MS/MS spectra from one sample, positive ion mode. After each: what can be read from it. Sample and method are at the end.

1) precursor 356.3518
strong (>30%): 356.352 [precursor]
medium (5-30%): 71.049 [C4H7O+] 85.028 [C4H5O2+] 186.221 [C12H28N+] 256.263 [C16H34NO+] 297.206
weak (<5%): 85.065 [C5H9O+] 195.174 [C13H23O+] 200.201 [C12H26NO+] 213.185 [C13H25O2+]
Call: Ion formula probably C22H46NO2+. This scan alone may not settle the call. Confidence 0.87. RT 337 s.

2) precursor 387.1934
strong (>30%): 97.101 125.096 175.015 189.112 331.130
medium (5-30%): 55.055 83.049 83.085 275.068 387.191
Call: Losses from the precursor: C4H8 to 331.130. Low-mass fragments fit 125.096 C8H13O+, 97.101 C7H13+, 83.085 C6H11+, 83.049 C5H7O+, 55.055 C4H7+. Ranked ion formulas (unconfirmed): C19H32O6P+ (score 0.14, explains 89%). RT 340 s.

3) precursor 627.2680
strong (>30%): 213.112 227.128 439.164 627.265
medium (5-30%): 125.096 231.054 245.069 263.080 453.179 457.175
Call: Low-mass fragments fit 125.096 C8H13O+. RT 336 s.

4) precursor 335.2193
strong (>30%): 335.219 [precursor]
medium (5-30%): 95.085 [C7H11+] 123.080 [C8H11O+] 247.203 [C15H28NaO+ (loss of C3H4O3)] 317.209 [C18H30NaO3+ (loss of H2O)]
weak (<5%): 81.070 [C6H9+] 107.085 [C8H11+] 109.101 [C8H13+] 121.101 [C9H13+] 125.096 [C8H13O+]
Call: Likely formula C18H32O4 ([M+Na]+, ion C18H32NaO4+). Confidence 0.77. RT 341 s.

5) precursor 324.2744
strong (>30%): 71.086 [C5H11+] 89.060 [C4H9O2+] 133.086 [C6H13O3+] 195.123 [C8H19O5+] 307.248 [C16H35O5+ (loss of NH3)]
medium (5-30%): 57.070 [C4H9+] 95.085 [C7H11+] 107.070 [C4H11O3+] 151.096 [C6H15O4+] 177.112 [C8H17O4+]
Call: Tentatively CCCCCCCCOCCOCCOCCOCCO (C16H34O5, [M+NH4]+). Likely class: Organooxygen compounds. Confidence 0.65. RT 338 s.
Possible structures for C16H34O5 [M+NH4]+ (probability): CCCCCCCCOCCOCCOCCOCCO: 0.65; not listed: 0.35

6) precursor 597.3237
strong (>30%): 597.324 [precursor]
medium (5-30%): 125.096 [C8H13O+] 211.094 [C9H16NaO4+] 227.127 [C12H19O4+] 409.219 [C20H34NaO7+] 437.214 [C21H34NaO8+]
weak (<5%): 97.101 [C7H13+] 183.099 [C8H16NaO3+] 189.112 [C9H17O4+] 410.223
Call: Ion formula probably C29H50NaO11+. RT 340 s.

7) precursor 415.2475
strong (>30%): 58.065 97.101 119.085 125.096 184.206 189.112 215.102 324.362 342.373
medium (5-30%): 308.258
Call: Ion formula probably C25H35O5+. RT 338 s.

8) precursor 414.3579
strong (>30%): 58.065 [C3H8N+] 119.085 [C9H11+] 324.362 [C22H46N+ (loss of C2H2O4)] 342.372 [C22H48NO+ (loss of C2O3)] 414.359 [precursor]
medium (5-30%): 97.101 [C7H13+] 125.096 [C8H13O+] 184.206 [C12H26N+] 189.112 [C9H17O4+] 370.367 [C23H48NO2+ (loss of CO2)]
Call: Ion formula probably C24H48NO4+. Confidence 0.77. RT 339 s.

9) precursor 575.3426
strong (>30%): 97.101 [C7H13+] 125.096 [C8H13O+] 189.112 [C9H17O4+] 227.127 [C12H19O4+] 369.226 [C20H33O6+] 387.237 [C20H35O7+]
medium (5-30%): 245.138 [C12H21O5+] 415.232 [C21H35O8+] 539.321 [C29H47O9+ (loss of 2 H2O)] 557.331 [C29H49O10+ (loss of H2O)]
Call: Ion formula probably C29H51O11+. RT 340 s.

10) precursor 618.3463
strong (>30%): 123.080 [C8H11O+] 125.096 [C8H13O+] 189.112 [C9H17O4+] 227.128 [C12H19O4+] 397.222 [C21H33O7+] 413.216 [C21H33O8+] 583.310 [C30H47O11+ (loss of H2O + NH3)]
medium (5-30%): 97.101 [C7H13+] 153.091 [C9H13O2+] 187.096 [C9H15O4+]
Call: Ion formula probably C30H52NO12+. This ion alone may not settle the call. Confidence 0.53. RT 339 s.

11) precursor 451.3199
strong (>30%): 268.263 [C17H34NO+]
medium (5-30%): 269.267 451.319 [precursor]
Call: Likely formula C22H46N2O5S ([M+H]+, ion C22H47N2O5S+). Confidence 0.79. RT 343 s.
Possible structures for C22H46N2O5S [M+H]+ (probability): CCCCCCCCCCCCCC(=O)NCCC[N+](C)(C)CC(O)CS(=O)(=O)[O-]: 0.49; not listed: 0.51

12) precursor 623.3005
strong (>30%): 623.302 [precursor]
medium (5-30%): 125.096 [C8H13O+] 209.078 [C9H14NaO4+] 211.094 [C9H16NaO4+] 227.128 [C12H19O4+] 435.198 [C21H32NaO8+] 437.214 [C21H34NaO8+]
weak (<5%): 97.101 [C7H13+] 123.080 [C8H11O+] 189.112 [C9H17O4+]
Call: Ion formula probably C30H48NaO12+. Confidence 0.58. RT 338 s.

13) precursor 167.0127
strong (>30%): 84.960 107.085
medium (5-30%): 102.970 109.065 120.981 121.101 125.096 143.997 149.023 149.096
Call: Probably not a sample metabolite as such: calcium adduct ion, CaC5H7N2O2+. This scan alone may not settle the call. Confidence 0.87. RT 337 s.

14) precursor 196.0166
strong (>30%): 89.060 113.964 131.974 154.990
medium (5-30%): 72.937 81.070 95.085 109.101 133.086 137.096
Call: Probably not a sample metabolite as such: iron adduct ion, FeC6H10N3O+. Confidence 0.73. RT 337 s.

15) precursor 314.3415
strong (>30%): 314.341 [precursor]
medium (5-30%): 69.070 [C5H9+] 149.060 186.221 [C12H28N+]
weak (<5%): 55.055 [C4H7+] 83.085 [C6H11+] 109.101 [C8H13+] 111.117 [C8H15+] 127.112 [C8H15O+] 158.190 [C10H24N+]
Call: Ion formula probably C20H44NO+. Confidence 0.87. RT 342 s.

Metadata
Source given for the study: built environment
Acquired on: Q Exactive
Study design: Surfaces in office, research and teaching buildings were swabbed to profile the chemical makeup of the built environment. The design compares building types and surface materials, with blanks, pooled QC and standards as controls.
Sample metadata: material: cloth surface swab; extract: 50% ethanol; setting: research building; surface location: floor_office; method: C18 positive ESI Q Exactive Plus
Title: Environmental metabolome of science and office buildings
Keywords: built environment
